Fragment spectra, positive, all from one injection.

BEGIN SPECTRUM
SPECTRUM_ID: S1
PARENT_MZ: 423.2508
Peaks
74.976(4) / 78.048(4)
107.966(4) / 109.002(3)
121.000(4) / 134.988(3)
143.072(4) / 152.994(18) [C3H6O5P+]
154.000(4) / 162.980(26) [C4H4O5P+]
164.001(5) / 164.980(4)
180.990(100) [C4H6O6P+] / 181.025(3)
182.995(4) / 192.063(4)
198.999(31) [C4H8O7P+] / 209.021(3)
222.033(4) / 237.053(19) [C8H14O6P+]
255.063(19) [C8H16O7P+] / 287.136(4)
288.924(4) / 293.118(18)
294.114(7) / 311.125(13) [C12H24O7P+]
312.135(4) / 318.197(4)
326.714(4) / 336.929(4)
349.182(5) / 350.184(8)
367.189(22) [C16H32O7P+ loss of C4H8] / 368.194(8)
418.301(4) / 423.251(25) [precursor]
END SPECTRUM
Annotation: [M+H]+ of C20H39O7P, probably dibutyl 2-dibutoxyphosphorylbutanedioate, CCCCOC(=O)CC(C(=O)OCCCC)P(=O)(OCCCC)OCCCC. Retention 7.0 min.
Candidates for C20H39O7P [M+H]+, with the chance of each: dibutyl 2-dibutoxyphosphorylbutanedioate, CCCCOC(=O)CC(C(=O)OCCCC)P(=O)(OCCCC)OCCCC: 74%; something else: 26%

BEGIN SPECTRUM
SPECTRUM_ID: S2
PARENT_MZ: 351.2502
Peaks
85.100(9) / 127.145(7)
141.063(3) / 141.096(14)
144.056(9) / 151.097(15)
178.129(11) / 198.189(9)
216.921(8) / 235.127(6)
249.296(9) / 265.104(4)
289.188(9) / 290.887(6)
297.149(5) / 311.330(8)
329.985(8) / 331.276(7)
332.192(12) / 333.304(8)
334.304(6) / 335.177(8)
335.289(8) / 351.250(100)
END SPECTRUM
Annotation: Best ion formula, uncertain: C19H36NaO4+. This ion alone may not settle the call. Retention 7.0 min.

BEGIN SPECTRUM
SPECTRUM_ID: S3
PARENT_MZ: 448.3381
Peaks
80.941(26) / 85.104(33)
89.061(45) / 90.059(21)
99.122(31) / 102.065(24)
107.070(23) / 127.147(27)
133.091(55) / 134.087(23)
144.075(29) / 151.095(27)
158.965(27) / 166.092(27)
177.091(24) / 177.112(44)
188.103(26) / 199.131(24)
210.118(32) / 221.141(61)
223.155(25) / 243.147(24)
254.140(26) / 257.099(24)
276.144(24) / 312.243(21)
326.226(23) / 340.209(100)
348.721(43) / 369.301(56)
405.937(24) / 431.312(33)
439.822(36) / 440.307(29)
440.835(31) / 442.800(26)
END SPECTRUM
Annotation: Precursor loses NH3 to 431.312. Low-mass fragments fit 144.075 C5H10N3O2+, 127.147 C9H19+, 107.070 C4H11O3+, 89.061 C4H9O2+. Retention 7.1 min.

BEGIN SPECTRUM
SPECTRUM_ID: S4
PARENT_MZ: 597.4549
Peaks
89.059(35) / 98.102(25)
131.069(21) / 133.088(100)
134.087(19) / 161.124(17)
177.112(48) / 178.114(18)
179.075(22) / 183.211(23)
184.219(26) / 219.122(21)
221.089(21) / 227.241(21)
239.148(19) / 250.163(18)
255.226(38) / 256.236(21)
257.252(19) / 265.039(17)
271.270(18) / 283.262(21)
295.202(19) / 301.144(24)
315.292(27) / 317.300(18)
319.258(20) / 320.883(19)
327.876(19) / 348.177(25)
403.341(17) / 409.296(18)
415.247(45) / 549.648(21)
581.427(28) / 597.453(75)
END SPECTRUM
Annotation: Best ion formula, uncertain: C31H65O10+. Much of the strong signal is not assigned to this ion. Retention 7.2 min.

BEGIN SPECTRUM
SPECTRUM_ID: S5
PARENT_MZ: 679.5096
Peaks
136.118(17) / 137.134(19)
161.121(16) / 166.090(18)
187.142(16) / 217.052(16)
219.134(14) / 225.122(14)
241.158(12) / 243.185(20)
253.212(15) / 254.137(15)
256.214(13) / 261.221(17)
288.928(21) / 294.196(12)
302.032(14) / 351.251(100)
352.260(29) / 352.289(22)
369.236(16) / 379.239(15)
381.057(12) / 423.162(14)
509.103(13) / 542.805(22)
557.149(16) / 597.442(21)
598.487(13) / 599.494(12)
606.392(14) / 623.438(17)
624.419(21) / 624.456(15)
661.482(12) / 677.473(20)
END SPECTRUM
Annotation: Best ion formula, uncertain: C38H72NaO8+. This ion alone may not settle the call. Much of the strong signal is not assigned to this ion. Retention 7.0 min.

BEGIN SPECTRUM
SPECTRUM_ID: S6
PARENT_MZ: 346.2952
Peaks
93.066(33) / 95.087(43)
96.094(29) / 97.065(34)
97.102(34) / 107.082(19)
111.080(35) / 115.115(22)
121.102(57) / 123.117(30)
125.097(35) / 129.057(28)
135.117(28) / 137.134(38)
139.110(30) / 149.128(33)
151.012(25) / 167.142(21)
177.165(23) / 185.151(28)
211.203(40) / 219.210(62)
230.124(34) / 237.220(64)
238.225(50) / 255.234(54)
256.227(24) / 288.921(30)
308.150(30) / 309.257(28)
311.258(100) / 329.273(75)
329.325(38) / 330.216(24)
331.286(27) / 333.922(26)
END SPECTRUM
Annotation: Best ion formula, uncertain: C19H40NO4+. Retention 7.0 min.

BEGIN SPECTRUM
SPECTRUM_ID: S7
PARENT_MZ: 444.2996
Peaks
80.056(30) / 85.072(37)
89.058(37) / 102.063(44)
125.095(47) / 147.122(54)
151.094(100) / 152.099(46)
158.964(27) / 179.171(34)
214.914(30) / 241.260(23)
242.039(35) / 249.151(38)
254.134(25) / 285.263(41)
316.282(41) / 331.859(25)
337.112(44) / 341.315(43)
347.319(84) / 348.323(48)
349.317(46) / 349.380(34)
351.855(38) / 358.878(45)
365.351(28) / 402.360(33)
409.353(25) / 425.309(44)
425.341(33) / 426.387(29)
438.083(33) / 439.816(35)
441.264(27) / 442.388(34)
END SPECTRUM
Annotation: Ion formula C20H46NO7S+; adduct and structure open. A better scan would help confirm this. Much of the strong signal is not assigned to this ion. Retention 7.1 min.

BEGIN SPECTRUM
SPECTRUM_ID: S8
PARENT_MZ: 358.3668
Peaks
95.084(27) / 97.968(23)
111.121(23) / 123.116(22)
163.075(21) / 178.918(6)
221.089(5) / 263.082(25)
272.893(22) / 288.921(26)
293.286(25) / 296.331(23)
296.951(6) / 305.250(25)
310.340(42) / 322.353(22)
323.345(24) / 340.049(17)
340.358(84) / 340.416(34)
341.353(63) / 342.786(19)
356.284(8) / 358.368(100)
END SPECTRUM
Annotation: Best ion formula, uncertain: C22H48NO2+. A better scan would help confirm this. Much of the strong signal is not assigned to this ion. Retention 7.1 min.

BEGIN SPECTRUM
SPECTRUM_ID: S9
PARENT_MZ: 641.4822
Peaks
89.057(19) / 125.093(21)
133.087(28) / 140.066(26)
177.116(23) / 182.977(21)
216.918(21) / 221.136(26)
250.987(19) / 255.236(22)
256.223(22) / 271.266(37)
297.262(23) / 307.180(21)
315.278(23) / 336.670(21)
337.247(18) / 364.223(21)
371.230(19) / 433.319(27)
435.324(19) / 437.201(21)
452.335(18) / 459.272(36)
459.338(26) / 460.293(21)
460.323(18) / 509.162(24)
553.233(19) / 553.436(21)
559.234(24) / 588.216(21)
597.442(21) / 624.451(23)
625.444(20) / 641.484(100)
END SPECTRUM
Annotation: Best ion formula, uncertain: C33H69O11+. A better scan would help confirm this. Much of the strong signal is not assigned to this ion. Retention 7.2 min.

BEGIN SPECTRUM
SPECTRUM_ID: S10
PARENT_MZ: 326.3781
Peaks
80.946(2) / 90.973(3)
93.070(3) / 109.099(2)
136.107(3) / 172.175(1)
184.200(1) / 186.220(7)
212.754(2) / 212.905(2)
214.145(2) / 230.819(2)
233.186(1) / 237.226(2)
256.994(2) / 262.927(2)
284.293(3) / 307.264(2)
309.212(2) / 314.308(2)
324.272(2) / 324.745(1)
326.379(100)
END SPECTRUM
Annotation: Best ion formula, uncertain: C22H48N+. Retention 6.9 min.

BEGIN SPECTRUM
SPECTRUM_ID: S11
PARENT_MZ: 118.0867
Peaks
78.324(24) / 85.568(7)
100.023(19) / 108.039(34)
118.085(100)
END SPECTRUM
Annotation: Best ion formula, uncertain: C5H12NO2+. A better scan would help confirm this. Retention 7.1 min.

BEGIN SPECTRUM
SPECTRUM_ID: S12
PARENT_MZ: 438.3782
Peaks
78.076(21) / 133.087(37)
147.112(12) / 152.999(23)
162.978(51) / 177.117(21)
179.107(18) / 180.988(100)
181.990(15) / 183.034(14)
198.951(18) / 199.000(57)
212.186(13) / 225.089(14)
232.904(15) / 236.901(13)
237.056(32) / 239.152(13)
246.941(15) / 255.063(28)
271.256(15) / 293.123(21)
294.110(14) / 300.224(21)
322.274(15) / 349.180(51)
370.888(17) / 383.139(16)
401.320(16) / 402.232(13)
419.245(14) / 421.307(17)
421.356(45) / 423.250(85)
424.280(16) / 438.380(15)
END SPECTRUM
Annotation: Ion formula C23H52NO6+; adduct and structure open. A better scan would help confirm this. Much of the strong signal is not assigned to this ion. Retention 7.0 min.

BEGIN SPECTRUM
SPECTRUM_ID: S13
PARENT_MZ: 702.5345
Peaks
83.092(5) / 87.044(4) [C4H7O2+]
89.058(12) / 111.119(3)
112.951(4) / 117.092(4) [C6H13O2+]
118.096(6) / 125.131(6)
131.070(5) [C6H11O3+] / 133.087(32) [C6H13O3+]
135.102(8) [C6H15O3+] / 142.161(3)
177.112(9) [C8H17O4+] / 178.117(6)
183.210(4) [C13H27+] / 184.073(4)
220.133(4) [C13H18NO2+] / 221.140(5)
223.154(3) [C10H23O5+] / 227.238(3) [C15H31O+]
232.131(3) / 239.159(4)
273.139(3) / 311.207(5) [C14H31O7+]
354.219(3) / 361.284(3)
369.236(4) / 414.278(3)
419.131(3) / 439.261(4)
599.460(3) / 659.417(4)
683.930(4) / 685.514(8) [C35H73O12+ loss of NH3]
686.512(10) / 702.535(100) [precursor]
END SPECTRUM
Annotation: Best ion formula, uncertain: C35H76NO12+. Retention 7.1 min.
Candidates for C35H72O12 [M+NH4]+, with the chance of each: CCCCCCCCCCCCCOCCOCCOCCOCCOCCOCCOCCOCCOCCOCCOCCO: 19%; CC(C)CCCCCCCCCCOCCOCCOCCOCCOCCOCCOCCOCCOCCOCCOCCO: 5%; something else: 76%

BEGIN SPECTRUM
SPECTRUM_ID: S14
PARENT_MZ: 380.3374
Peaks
89.059(14) / 99.112(3)
107.070(4) [C4H11O3+] / 115.078(3)
128.151(3) / 133.086(13)
134.089(4) / 151.095(4)
153.093(2) / 155.110(2)
161.194(4) / 163.179(2)
169.193(5) / 173.160(2)
177.110(11) / 178.116(2)
185.803(3) / 187.030(2)
195.095(2) / 195.122(33) [C8H19O5+]
195.156(3) / 196.129(6)
197.124(2) / 213.215(3)
242.218(2) / 249.148(2)
257.247(5) / 275.256(2)
280.205(2) / 362.998(2)
363.311(100) [C20H43O5+ loss of NH3] / 364.317(41)
365.315(10) / 366.321(2)
368.179(3) / 378.327(2)
END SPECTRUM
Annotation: [M+NH4]+ of C20H42O5; a weak lead is 3,6,9,12-Tetraoxatetracosan-1-ol, CCCCCCCCCCCCOCCOCCOCCOCCO or something close to it. A better scan would help confirm this. Retention 6.9 min.
Candidates for C20H42O5 [M+NH4]+, with the chance of each: 3,6,9,12-Tetraoxatetracosan-1-ol, CCCCCCCCCCCCOCCOCCOCCOCCO: 50%; something else: 50%

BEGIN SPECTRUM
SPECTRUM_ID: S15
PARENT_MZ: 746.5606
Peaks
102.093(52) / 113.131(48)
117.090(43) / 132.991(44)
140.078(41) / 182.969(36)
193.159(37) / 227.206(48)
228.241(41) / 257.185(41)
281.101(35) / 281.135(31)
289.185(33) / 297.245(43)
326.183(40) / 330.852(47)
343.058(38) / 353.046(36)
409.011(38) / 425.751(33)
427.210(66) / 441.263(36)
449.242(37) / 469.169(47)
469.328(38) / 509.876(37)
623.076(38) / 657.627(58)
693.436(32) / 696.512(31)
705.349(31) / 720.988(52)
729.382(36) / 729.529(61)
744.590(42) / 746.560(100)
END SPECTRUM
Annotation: Best ion formula, uncertain: C37H80NO13+. A better scan would help confirm this. Much of the strong signal is not assigned to this ion. Retention 7.0 min.

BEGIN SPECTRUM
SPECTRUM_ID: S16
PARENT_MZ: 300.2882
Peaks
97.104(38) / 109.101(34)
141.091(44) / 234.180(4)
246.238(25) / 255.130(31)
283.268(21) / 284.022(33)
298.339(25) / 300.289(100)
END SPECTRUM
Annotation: Best ion formula, uncertain: C18H38NO2+. A better scan would help confirm this. Retention 7.0 min.

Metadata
Sample origin: Homo sapiens
Mass spectrometer: maXis
Time: week 0.5
Treatment: personal products before study
Method: C18 positive ESI, maXis Q-TOF
Material: skin swab, Face
Clinical group: healthy
Title: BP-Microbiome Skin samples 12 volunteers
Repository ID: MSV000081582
